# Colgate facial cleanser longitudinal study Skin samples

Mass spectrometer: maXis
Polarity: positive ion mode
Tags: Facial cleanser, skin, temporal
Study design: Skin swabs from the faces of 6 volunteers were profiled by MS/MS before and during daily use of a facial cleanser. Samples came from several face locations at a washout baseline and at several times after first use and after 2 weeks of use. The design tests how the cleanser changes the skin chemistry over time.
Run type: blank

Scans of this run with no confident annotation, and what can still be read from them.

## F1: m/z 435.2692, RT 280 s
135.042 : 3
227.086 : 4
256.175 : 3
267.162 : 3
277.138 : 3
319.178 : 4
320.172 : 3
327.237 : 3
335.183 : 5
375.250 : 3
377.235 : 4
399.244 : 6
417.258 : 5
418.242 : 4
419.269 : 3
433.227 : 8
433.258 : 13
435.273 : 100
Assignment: Neutral losses: NH3 to 418.242, H2O to 417.258, C2H4O2 to 375.250.

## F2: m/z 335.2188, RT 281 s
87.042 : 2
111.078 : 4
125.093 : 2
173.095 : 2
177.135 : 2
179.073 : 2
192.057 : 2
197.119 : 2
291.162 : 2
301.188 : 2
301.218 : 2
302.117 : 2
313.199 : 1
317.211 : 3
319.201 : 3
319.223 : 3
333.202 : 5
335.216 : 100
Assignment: Unassigned.

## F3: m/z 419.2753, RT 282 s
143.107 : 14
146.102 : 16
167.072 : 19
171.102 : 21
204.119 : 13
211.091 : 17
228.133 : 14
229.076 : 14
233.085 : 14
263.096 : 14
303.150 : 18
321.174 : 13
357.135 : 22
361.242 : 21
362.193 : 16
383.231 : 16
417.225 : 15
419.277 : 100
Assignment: Ion formula probably C25H39O5+. This scan alone may not settle the call. Some main peaks are unassigned, so the spectrum may be mixed.

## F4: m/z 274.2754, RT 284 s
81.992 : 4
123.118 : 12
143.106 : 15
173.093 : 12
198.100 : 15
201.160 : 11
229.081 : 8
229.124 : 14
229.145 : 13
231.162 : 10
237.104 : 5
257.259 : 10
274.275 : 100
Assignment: Ion formula probably C16H36NO2+. This scan alone may not settle the call.

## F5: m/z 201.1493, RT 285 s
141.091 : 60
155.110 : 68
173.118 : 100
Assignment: Ion formula probably C11H21O3+. Estimated probability 0.55.
Ranked candidates for C11H20O3 [M+H]+: ethyl 2-acetylheptanoate, CCCCCC(C(C)=O)C(=O)OCC 16%; ethyl 2-acetyl-5-methylhexanoate, CCOC(=O)C(CCC(C)C)C(C)=O 3%; not listed 81%

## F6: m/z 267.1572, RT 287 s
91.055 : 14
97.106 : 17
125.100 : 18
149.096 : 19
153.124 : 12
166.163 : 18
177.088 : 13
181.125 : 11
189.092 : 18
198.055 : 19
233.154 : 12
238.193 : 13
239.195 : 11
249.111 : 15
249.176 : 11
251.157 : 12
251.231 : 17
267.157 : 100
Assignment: Ion formula probably C15H23O4+. This scan alone may not settle the call.

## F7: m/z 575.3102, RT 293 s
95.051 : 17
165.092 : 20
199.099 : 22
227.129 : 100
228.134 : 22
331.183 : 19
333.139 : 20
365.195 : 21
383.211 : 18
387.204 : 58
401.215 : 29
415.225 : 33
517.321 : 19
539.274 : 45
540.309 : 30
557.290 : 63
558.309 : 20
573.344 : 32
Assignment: Ion formula C28H47O12+; adduct and structure open. This scan alone may not settle the call.

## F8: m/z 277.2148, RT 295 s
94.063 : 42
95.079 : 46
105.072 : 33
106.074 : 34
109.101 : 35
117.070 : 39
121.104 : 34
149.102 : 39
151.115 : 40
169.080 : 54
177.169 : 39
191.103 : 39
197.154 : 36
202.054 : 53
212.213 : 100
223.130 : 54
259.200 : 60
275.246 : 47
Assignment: Ion formula probably C18H29O2+. Some main peaks are unassigned, so the spectrum may be mixed.

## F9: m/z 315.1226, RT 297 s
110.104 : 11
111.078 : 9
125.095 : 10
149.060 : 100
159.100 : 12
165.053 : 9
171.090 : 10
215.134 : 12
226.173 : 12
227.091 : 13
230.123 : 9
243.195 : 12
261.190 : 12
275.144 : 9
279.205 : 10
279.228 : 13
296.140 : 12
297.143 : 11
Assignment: Ion C18H19O5+, likely [M+H]+ of C18H18O5; structure open. Estimated probability 0.83.

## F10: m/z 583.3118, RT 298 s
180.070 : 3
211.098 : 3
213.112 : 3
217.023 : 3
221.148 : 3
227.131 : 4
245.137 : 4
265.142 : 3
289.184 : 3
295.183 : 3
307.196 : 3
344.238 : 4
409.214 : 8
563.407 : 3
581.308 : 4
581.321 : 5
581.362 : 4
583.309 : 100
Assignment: Ion formula probably C28H48NaO11+. This ion alone may not settle the call.

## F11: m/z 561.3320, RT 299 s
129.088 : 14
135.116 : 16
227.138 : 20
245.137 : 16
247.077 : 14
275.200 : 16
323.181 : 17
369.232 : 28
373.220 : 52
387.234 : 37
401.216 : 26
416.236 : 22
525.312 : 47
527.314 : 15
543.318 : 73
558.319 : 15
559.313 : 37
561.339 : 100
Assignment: Neutral losses: 2 H2O to 525.312. Small ions: 135.116 C10H15+.

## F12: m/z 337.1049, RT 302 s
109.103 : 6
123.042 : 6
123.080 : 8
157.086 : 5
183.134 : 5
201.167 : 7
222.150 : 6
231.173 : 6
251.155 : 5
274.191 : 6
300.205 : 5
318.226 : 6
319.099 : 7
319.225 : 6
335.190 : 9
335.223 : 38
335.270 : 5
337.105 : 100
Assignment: Ion formula probably C18H18NaO5+. This ion alone may not settle the call.

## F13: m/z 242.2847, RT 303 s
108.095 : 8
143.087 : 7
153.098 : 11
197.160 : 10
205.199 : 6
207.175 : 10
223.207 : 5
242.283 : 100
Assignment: Ion formula probably C16H36N+.

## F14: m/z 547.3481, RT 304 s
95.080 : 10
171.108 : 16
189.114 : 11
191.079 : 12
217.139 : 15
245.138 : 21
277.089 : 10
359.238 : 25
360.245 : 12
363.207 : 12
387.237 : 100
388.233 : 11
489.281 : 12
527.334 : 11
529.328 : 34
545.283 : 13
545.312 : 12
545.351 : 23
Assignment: Ion formula probably C28H51O10+. This scan alone may not settle the call.

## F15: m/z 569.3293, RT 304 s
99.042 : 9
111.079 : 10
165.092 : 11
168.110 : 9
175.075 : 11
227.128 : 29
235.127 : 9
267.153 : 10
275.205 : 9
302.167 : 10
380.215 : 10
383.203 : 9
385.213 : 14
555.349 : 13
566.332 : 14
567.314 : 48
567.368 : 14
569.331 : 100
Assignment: Ion formula probably C28H50NaO10+. This ion alone may not settle the call.

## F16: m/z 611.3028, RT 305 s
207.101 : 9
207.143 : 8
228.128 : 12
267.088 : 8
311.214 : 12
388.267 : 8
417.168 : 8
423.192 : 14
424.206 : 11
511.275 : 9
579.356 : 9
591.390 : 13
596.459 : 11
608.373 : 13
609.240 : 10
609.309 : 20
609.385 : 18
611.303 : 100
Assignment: Ion formula C29H48NaO12+; adduct and structure open. This ion alone may not settle the call.

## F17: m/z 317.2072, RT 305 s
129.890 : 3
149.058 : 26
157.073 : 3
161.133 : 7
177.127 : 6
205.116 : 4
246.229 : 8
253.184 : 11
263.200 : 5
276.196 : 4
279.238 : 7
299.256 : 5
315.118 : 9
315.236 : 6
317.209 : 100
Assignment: Ion formula probably C18H30NaO3+. This ion alone may not settle the call.

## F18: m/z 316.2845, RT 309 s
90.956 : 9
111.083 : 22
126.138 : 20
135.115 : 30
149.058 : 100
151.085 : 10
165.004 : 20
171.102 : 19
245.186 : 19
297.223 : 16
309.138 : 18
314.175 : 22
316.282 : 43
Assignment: Ion formula C18H38NO3+; adduct and structure open. This scan alone may not settle the call. Some main peaks are unassigned, so the spectrum may be mixed.

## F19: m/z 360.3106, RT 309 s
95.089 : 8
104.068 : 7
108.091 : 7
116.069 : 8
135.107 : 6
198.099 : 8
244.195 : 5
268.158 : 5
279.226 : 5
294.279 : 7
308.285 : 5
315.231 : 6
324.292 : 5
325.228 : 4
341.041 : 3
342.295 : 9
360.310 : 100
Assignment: Ion formula probably C20H42NO4+. This scan alone may not settle the call.

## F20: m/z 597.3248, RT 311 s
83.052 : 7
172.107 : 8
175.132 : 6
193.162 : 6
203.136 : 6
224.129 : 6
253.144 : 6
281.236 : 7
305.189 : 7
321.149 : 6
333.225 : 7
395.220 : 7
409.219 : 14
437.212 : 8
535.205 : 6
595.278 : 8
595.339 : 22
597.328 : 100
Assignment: Ion formula probably C29H50NaO11+. This ion alone may not settle the call.

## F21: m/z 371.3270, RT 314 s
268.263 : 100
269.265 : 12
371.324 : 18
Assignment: Ion formula probably C21H43N2O3+. This scan alone may not settle the call. Estimated probability 0.70.

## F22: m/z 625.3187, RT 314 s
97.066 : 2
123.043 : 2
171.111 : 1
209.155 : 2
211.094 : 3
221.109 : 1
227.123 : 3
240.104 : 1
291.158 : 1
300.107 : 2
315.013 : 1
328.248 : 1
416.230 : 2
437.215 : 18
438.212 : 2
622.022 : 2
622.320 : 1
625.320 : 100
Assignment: Ion formula probably C30H50NaO12+.

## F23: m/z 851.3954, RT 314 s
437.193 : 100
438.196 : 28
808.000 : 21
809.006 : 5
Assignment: Ion formula probably C48H60NaO12+. Estimated probability 0.79.

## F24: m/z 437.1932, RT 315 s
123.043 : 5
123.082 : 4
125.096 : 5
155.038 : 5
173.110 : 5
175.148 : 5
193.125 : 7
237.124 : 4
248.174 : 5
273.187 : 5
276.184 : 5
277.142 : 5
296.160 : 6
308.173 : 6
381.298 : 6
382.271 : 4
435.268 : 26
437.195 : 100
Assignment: Ion formula probably C24H30NaO6+. This scan alone may not settle the call.

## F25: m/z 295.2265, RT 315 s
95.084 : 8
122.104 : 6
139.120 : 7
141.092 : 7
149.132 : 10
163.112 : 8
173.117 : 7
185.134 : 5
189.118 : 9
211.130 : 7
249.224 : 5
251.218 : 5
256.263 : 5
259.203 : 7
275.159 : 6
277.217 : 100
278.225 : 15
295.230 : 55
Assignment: Candidate ion formulas, none certain: C18H31O3+ (score 0.90, explains 42%). If right, neutral C18H30O3, [M+H]+. Neutral losses: H2O to 277.217. Small ions: 141.092 C8H13O2+.
